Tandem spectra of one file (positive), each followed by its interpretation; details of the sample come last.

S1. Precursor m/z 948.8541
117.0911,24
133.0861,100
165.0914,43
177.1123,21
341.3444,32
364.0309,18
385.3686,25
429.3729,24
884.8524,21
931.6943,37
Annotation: Fragments with one fitting formula: 165.0914 C10H13O2+, 117.0911 C6H13O2+. No formula scored well. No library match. Retention time: 693 s. Collision energy 35.

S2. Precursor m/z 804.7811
89.0598,80
133.0860,82
220.9097,32
241.2157,37 [C15H29O2+]
264.2690,50 [C18H34N+]
515.5569,40 [C37H71+]
522.5251,100 [C34H68NO2+]
540.5349,40 [C34H70NO3+]
786.7736,61
804.7758,37 [C52H102NO4+ precursor]
Annotation: Tentative composition C52H102NO4+. This scan alone may not settle the call. The spectrum may be mixed. Retention time: 695 s. Collision energy 35.

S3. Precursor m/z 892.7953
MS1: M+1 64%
95.0857,10 [C7H11+]
165.0914,59 [C10H13O2+]
299.1285,7
429.3742,100 [C29H49O2+]
575.5048,15 [C37H67O4+]
577.5203,50 [C37H69O4+]
593.5153,17 [C37H69O5+]
601.5206,16
619.5309,25 [C39H71O5+]
829.7090,14
Annotation: C55H106NO7+; most likely C55H102O7 as [M+NH4]+. No structure assigned. Likely class: Glycerolipids. This scan alone may not settle the call. Retention time: 690 s. Collision energy 35.

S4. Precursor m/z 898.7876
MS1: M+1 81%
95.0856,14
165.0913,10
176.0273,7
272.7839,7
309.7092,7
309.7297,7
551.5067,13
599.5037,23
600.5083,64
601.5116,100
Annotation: Tentative composition C57H104NO6+. Retention time: 696 s. Collision energy 35.

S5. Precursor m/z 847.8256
89.1208,5
159.0753,10
175.9818,12
264.2688,100 [C18H34N+]
419.3531,21 [C27H47O3+]
457.0095,15
502.4995,43 [C34H64NO+]
779.6519,14
784.7554,75 [C52H98NO3+]
Annotation: Tentative composition C54H107N2O4+. Retention time: 681 s. Collision energy 35.
Ranked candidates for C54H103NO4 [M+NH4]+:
- CCCCCCCCC=CCCCCCCCCCC(=O)OCC(NC(=O)CCCCCCCCCCCCCCC)C(O)C=CCCCCCCCCCCCCC (in silico) (18%)
- something else (82%)

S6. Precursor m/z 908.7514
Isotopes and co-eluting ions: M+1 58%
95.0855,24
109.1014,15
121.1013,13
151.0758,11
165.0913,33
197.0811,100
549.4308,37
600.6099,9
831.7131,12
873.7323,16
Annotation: Fragments with one fitting formula: 165.0913 C10H13O2+, 151.0758 C9H11O2+, 121.1013 C9H13+, 109.1014 C8H13+, 95.0855 C7H11+. No formula scored well. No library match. Retention time: 686 s. Collision energy 35.

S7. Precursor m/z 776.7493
87.0441,7 [C4H7O2+]
89.0597,33
133.0861,38
177.1126,24
264.2692,100 [C18H34N+]
494.2522,9
502.5000,25 [C34H64NO+]
591.3604,28
758.7415,30 [C50H96NO3+]
759.5496,21
Annotation: [M+H]+ of C50H97NO4; a weak lead is CCCCCCCCCCCCCC=CC(O)C(COC(=O)CCCCCCCCCCCCCCC)NC(=O)CCCCCCCCCCCCCCC or something close to it. Likely class: Fatty Acyls. The spectrum may be mixed. Retention time: 678 s. Collision energy 35.
Ranked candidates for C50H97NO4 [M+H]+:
- CCCCCCCCCCCCCC=CC(O)C(COC(=O)CCCCCCCCCCCCCCC)NC(=O)CCCCCCCCCCCCCCC (52%)
- CCCCCCCCCCCCCC=CC(O)C(CO)N(C(=O)CCCCCCCCCCCCCCC)C(=O)CCCCCCCCCCCCCCC (4%)
- something else (44%)

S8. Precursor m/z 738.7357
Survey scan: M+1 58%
254.2538,12
320.3318,17 [C22H42N+]
320.8566,11
324.3275,18 [C21H42NO+]
338.3431,21 [C22H44NO+]
571.0013,11
628.0840,12
702.7122,15 [C47H92NO2+]
720.7244,100 [C47H94NO3+]
738.7379,46 [C47H96NO4+ precursor]
Annotation: Likely the lipid Cer 47:0;O3 (C47H95NO4, [M+H]+). Retention time: 683 s. Collision energy 35.

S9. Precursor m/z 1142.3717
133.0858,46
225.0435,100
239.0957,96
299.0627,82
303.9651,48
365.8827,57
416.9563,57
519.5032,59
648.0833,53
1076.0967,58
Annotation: Reads as siloxane background ion. This scan alone may not settle the call. Retention time: 681 s. Collision energy 35.

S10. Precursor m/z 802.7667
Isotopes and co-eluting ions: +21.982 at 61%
195.1691,11
208.2065,32 [C14H26N+]
220.9490,11
241.1248,13
264.2691,100 [C18H34N+]
269.1991,13
520.5092,42 [C34H66NO2+]
593.6639,12
665.6229,29
768.5085,12
Annotation: Tentative composition C52H100NO4+. This scan alone may not settle the call. Retention time: 695 s. Collision energy 35.

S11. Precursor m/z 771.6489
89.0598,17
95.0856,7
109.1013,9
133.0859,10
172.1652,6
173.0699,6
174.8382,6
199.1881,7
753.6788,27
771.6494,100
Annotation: Tentative composition C47H88NaO6+. This scan alone may not settle the call. The spectrum may be mixed. Retention time: 690 s. Collision energy 35.

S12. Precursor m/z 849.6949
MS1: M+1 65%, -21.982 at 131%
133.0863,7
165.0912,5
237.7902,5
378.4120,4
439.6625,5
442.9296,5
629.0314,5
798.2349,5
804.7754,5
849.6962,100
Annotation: Tentative composition C53H94NaO6+. This scan alone may not settle the call. Retention time: 694 s. Collision energy 35.

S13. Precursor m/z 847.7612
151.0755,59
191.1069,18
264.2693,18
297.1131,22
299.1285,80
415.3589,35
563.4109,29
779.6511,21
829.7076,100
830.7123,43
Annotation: Tentative composition C53H100NO6+. What was isolated is the M+1 isotope of that ion. The spectrum may be mixed. Retention time: 686 s. Collision energy 35.

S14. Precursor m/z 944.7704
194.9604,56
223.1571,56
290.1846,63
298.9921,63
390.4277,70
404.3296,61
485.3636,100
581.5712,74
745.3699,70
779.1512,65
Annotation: Tentative composition C61H102NO6+. This scan alone may not settle the call. Some main peaks are unassigned, so the spectrum may be mixed. Retention time: 684 s. Collision energy 35.

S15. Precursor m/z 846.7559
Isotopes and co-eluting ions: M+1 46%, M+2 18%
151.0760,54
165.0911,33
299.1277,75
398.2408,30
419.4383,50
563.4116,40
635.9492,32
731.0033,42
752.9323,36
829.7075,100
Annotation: Tentative composition C53H100NO6+. This scan alone may not settle the call. Some main peaks are unassigned, so the spectrum may be mixed. Retention time: 689 s. Collision energy 35.

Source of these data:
Source: Homo sapiens
Acquired on: Obitrap ID-X Tribrid
Material: tibial bone
Decomposition stage: Skeletonised
Clinical group: deceased body donor
Time: 219 days post-mortem
Method: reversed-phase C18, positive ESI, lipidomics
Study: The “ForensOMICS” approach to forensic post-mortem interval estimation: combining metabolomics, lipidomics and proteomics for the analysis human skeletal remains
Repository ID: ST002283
